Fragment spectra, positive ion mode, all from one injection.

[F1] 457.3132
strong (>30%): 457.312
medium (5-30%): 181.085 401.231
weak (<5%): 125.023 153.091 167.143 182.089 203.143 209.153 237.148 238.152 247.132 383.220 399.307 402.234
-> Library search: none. No formula scored well. By mass alone: 167.143 C11H19O+, 153.091 C9H13O2+, 125.023 C6H5O3+. Observed at 610 s.

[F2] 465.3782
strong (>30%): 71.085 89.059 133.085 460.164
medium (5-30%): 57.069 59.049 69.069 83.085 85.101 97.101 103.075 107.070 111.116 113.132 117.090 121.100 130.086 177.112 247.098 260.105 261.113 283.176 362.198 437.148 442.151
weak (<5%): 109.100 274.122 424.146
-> Tentatively CCCCCCCCCCCCCOCCOCCOCCOCCOCCOCCO or a related isomer (C25H52O7, [M+H]+). Observed at 621 s.
Structure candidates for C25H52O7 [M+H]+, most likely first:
CCCCCCCCCCCCCOCCOCCOCCOCCOCCOCCO 20%
CCCCCCCCCCCCOCC(C)OCCOCCOCCOCCOCCO (in silico) 4%
other 76%

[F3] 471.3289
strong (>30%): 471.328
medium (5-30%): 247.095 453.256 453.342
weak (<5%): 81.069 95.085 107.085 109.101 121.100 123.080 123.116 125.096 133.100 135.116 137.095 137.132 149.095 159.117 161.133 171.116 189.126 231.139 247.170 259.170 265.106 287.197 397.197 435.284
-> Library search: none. No formula scored well. By mass alone: 149.095 C10H13O+, 135.116 C10H15+, 123.080 C8H11O+, 109.101 C8H13+, 95.085 C7H11+. Observed at 624 s.

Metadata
Source given for the study: environmental samples
MS platform: LTQ Orbitrap Elite
Preparation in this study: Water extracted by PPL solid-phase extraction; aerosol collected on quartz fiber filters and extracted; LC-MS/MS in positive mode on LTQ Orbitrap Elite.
Study design: Coastal water and aerosol were sampled near a polluted river mouth and a reference pier to test whether coastal water pollution transfers to the air in sea spray aerosol. Non-targeted LC-MS/MS profiled dissolved organic matter in water and aerosol extracts from several sites.
Sample metadata: setting: surf zone; latitude and longitude as deposited: 32.63 N, 117.14 W; method: LC-MS/MS positive mode, LTQ Orbitrap Elite; material: seawater or river water; extract: PPL solid-phase extraction
Project: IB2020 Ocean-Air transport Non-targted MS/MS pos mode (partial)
